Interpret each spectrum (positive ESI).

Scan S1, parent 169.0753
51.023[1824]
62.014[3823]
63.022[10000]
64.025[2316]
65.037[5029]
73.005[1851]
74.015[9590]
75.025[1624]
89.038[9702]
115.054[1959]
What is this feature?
[M+H]+ of C11H8N2; best candidate, uncertain: Norharman, c1ccc2c(c1)[nH]c1cnccc12. tR 100 s.
Ranked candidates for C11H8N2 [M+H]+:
Norharman, c1ccc2c(c1)[nH]c1cnccc12 (51%)
C1=Cc2c[nH]c3cccc(c23)C=N1 (4%)
other (45%)
Annotated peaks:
115.054 C9H7+
89.038 C7H5+
65.037 C5H5+
63.022 C5H3+
51.023 C4H3+

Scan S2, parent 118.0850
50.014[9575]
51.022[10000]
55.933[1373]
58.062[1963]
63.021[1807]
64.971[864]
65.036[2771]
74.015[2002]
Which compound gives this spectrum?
Ion formula C5H12NO2+; adduct and structure open. This scan alone may not settle the call. tR 101 s.
Annotated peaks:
51.022 C4H3+

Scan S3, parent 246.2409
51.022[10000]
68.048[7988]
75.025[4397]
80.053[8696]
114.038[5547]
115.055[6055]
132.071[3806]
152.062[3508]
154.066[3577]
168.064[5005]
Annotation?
Tentative composition C14H32NO2+. This scan alone may not settle the call. Much of the strong signal is not assigned to this ion. tR 102 s.

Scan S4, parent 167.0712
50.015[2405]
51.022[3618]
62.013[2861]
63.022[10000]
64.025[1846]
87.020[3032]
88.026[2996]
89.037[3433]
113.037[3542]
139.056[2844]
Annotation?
Tentative formulas, best first: C9H11O3+ (score 0.34, explains 50%). tR 105 s.

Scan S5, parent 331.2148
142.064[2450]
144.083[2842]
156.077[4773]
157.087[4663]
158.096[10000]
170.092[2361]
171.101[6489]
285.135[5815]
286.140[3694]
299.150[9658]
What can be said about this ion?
Tentative composition C23H27N2+. This scan alone may not settle the call. Much of the strong signal is not assigned to this ion. tR 108 s.

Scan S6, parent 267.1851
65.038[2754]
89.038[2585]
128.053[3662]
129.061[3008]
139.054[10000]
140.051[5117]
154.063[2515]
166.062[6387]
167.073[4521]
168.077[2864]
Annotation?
Likely calcium adduct ion: CaC14H29NO+. tR 109 s.

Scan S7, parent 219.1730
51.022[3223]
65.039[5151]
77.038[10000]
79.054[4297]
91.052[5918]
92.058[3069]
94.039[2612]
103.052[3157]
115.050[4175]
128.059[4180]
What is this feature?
Ion formula C15H23O+; adduct and structure open. This scan alone may not settle the call. Much of the strong signal is not assigned to this ion. tR 110 s.

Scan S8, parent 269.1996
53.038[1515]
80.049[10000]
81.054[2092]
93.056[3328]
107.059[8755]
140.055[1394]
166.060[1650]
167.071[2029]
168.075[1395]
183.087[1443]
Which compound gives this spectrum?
Likely 6PPD, CC(C)CC(C)Nc1ccc(Nc2ccccc2)cc1 (C18H24N2, [M+H]+). Class: Organonitrogen compounds. tR 113 s.
Ranked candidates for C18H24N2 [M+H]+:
6PPD, CC(C)CC(C)Nc1ccc(Nc2ccccc2)cc1 (87%)
4-N-hexan-2-yl-1-N-phenylbenzene-1,4-diamine, CCCCC(C)Nc1ccc(Nc2ccccc2)cc1 (4%)
other (9%)
Annotated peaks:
107.059 C6H7N2+
80.049 C5H6N+
53.038 C4H5+

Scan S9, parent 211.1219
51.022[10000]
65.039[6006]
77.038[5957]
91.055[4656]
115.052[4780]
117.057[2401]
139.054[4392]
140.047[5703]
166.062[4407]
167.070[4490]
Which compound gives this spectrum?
Likely formula C14H14N2 ([M+H]+, ion C14H15N2+). tR 115 s.
Ranked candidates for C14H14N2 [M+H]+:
N,N-diphenylaziridin-1-amine, c1ccc(N(c2ccccc2)N2CC2)cc1 (7%)
2-ethenyl-1,1-diphenylhydrazine, C=CNN(c1ccccc1)c1ccccc1 (5%)
other (88%)
Annotated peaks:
139.054 C11H7+
115.052 C9H7+
91.055 C7H7+
77.038 C6H5+
65.039 C5H5+
51.022 C4H3+

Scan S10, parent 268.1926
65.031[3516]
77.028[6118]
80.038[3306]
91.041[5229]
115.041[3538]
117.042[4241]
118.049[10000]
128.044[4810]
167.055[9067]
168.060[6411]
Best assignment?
Small ions: 118.049 C4H8NO3+. tR 118 s.

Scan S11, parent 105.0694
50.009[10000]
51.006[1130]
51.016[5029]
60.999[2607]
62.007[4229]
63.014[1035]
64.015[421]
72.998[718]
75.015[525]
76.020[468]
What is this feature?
Ion formula C8H9+; adduct and structure open. Much of the strong signal is not assigned to this ion. tR 120 s.

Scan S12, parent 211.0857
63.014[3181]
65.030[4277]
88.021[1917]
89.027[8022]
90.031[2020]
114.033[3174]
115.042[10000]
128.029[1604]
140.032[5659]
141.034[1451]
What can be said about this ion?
Tentative composition C13H11N2O+. This scan alone may not settle the call. tR 120 s.

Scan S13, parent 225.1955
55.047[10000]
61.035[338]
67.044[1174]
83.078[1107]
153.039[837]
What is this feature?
Ion formula C13H25N2O+; adduct and structure open. This scan alone may not settle the call. Much of the strong signal is not assigned to this ion. tR 122 s.

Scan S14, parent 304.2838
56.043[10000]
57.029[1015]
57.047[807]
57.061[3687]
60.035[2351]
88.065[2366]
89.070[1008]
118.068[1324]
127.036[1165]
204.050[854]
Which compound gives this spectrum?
Tentative composition C17H38NO3+. This ion alone may not settle the call. Much of the strong signal is not assigned to this ion. tR 129 s.

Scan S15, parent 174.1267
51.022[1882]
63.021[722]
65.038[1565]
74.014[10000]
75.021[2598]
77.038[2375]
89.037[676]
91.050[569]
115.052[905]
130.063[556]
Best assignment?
Ion formula C12H16N+; adduct and structure open. Class: Quinolines and derivatives. This scan alone may not settle the call. tR 133 s.
Annotated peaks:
89.037 C7H5+
77.038 C6H5+
65.038 C5H5+
63.021 C5H3+
51.022 C4H3+

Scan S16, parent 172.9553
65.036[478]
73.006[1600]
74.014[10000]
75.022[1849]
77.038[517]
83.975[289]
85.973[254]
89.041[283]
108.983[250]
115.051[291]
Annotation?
Tentative formulas, best first: C7H3Cl2O+ (score 0.80, explains 55%). tR 134 s.

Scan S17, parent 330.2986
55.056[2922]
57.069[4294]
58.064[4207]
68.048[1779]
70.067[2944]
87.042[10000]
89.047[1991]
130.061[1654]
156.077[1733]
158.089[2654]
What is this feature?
Ion formula C19H40NO3+; adduct and structure open. This scan alone may not settle the call. tR 135 s.
Annotated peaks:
87.042 C4H7O2+
57.069 C4H9+

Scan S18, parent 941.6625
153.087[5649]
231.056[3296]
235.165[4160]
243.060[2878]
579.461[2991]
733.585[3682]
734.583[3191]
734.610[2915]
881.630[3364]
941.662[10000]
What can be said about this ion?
Unassigned. tR 140 s.

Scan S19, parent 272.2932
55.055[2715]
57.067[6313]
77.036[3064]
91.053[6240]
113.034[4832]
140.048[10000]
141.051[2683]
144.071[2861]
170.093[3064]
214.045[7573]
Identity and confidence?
Tentative composition C17H38NO+. This scan alone may not settle the call. Much of the strong signal is not assigned to this ion. tR 140 s.

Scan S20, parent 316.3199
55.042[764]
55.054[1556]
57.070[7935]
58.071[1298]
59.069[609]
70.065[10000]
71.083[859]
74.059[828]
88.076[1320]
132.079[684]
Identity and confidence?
Tentatively 2-[2-hydroxyethyl(pentadecyl)amino]ethanol, CCCCCCCCCCCCCCCN(CCO)CCO or a related isomer (C19H41NO2, [M+H]+). Class: Organonitrogen compounds. tR 141 s.
Ranked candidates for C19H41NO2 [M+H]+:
2-[2-hydroxyethyl(pentadecyl)amino]ethanol, CCCCCCCCCCCCCCCN(CCO)CCO (54%)
other (46%)
Annotated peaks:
88.076 C4H10NO+
74.059 C3H8NO+
70.065 C4H8N+
57.070 C4H9+
55.054 C4H7+

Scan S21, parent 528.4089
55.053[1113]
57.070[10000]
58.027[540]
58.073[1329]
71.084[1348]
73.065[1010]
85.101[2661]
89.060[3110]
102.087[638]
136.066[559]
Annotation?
Tentatively CCCCCCCCCCOCCOCCOCCOCCOCCOCCOCCOCCO or a related isomer (C26H54O9, [M+NH4]+). Class: Organooxygen compounds. tR 143 s.
Ranked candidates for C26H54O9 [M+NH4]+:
CCCCCCCCCCOCCOCCOCCOCCOCCOCCOCCOCCO (60%)
other (40%)
Annotated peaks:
89.060 C4H9O2+
85.101 C6H13+
73.065 C4H9O+
71.084 C5H11+
57.070 C4H9+
55.053 C4H7+

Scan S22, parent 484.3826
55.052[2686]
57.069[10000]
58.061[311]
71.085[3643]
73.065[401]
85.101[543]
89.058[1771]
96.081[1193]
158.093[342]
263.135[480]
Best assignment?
Likely formula C24H50O8 ([M+NH4]+, ion C24H54NO8+). Class: Organooxygen compounds. tR 144 s.
Ranked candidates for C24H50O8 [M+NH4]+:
CCCCCCCCCCOCCOCCOCCOCCOCCOCCOCCO (50%)
CC(C)CCCCCCCOCCOCCOCCOCCOCCOCCOCCO (5%)
CCCCCCCCOCCOCCOCCOCCOCCOCCOCCOCC (4%)
other (41%)
Annotated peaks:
85.101 C6H13+
73.065 C4H9O+
71.085 C5H11+
57.069 C4H9+

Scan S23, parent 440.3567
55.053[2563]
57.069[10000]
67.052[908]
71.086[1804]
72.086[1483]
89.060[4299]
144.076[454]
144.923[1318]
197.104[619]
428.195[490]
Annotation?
Likely formula C22H46O7 ([M+NH4]+, ion C22H50NO7+). Class: Organooxygen compounds. tR 144 s.
Ranked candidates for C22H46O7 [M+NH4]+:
CCCCCCCCCCOCCOCCOCCOCCOCCOCCO (50%)
other (50%)
Annotated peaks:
89.060 C4H9O2+
71.086 C5H11+
67.052 C5H7+
57.069 C4H9+
55.053 C4H7+

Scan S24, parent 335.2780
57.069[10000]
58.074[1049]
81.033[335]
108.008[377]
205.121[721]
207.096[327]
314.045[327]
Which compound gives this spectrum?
Likely formula C18H38O5 ([M+H]+, ion C18H39O5+). Class: Organooxygen compounds. This scan alone may not settle the call. tR 146 s.
Ranked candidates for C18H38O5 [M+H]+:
2-[2-[2-(2-decoxyethoxy)ethoxy]ethoxy]ethanol, CCCCCCCCCCOCCOCCOCCOCCO (42%)
2-[2-[2-[2-(3-methylnonoxy)ethoxy]ethoxy]ethoxy]ethanol, CCCCCCC(C)CCOCCOCCOCCOCCO (5%)
other (53%)
Annotated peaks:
57.069 C4H9+

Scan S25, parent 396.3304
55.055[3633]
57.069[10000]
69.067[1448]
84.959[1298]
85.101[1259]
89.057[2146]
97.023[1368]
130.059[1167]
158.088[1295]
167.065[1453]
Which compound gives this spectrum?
Tentative composition C20H46NO6+. tR 146 s.
Ranked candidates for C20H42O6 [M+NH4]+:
2-[2-[2-[2-(2-decoxyethoxy)ethoxy]ethoxy]ethoxy]ethanol, CCCCCCCCCCOCCOCCOCCOCCOCCO (34%)
other (66%)
Annotated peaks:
85.101 C6H13+
57.069 C4H9+
55.055 C4H7+

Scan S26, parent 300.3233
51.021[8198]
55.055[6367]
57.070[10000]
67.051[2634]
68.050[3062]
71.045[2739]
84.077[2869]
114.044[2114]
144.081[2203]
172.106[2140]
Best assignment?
Tentative composition C19H42NO+. This scan alone may not settle the call. Much of the strong signal is not assigned to this ion. tR 148 s.

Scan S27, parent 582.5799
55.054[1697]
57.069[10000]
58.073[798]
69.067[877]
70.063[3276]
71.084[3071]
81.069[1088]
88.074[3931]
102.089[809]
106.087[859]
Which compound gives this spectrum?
Tentative formulas, best first: C37H76NO3+ (score 0.76, explains 77%). If right, neutral C37H75NO3, [M+H]+. Assuming C37H76NO3+: fragments: 106.087 C4H12NO2+, 88.074 C4H10NO+, 81.069 C6H9+, 71.084 C5H11+, 70.063 C4H8N+, 57.069 C4H9+, 55.054 C4H7+. tR 149 s.

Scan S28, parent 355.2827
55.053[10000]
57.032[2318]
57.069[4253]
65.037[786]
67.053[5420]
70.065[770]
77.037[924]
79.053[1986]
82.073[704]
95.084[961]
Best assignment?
Likely formula C21H38O4 ([M+H]+, ion C21H39O4+). tR 150 s.
Annotated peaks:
95.084 C7H11+
79.053 C6H7+
77.037 C6H5+
67.053 C5H7+
57.069 C4H9+
57.032 C3H5O+
55.053 C4H7+

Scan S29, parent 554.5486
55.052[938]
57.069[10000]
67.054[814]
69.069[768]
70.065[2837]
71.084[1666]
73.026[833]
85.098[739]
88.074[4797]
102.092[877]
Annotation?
Tentative composition C35H72NO3+. tR 151 s.
Annotated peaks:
71.084 C5H11+
69.069 C5H9+
67.054 C5H7+
57.069 C4H9+

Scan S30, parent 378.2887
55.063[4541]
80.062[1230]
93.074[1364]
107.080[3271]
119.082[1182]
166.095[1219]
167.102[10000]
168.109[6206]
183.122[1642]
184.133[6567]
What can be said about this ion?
Small ions: 107.080 C3H11N2O2+. tR 153 s.

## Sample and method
Organism: Antarctic bacteria
Instrument: Agilent QTOF
This injection: medium: IMA
Project: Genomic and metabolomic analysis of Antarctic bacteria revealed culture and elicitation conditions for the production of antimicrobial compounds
Tags: Metabolome, Antarctic, Bacteria
Repository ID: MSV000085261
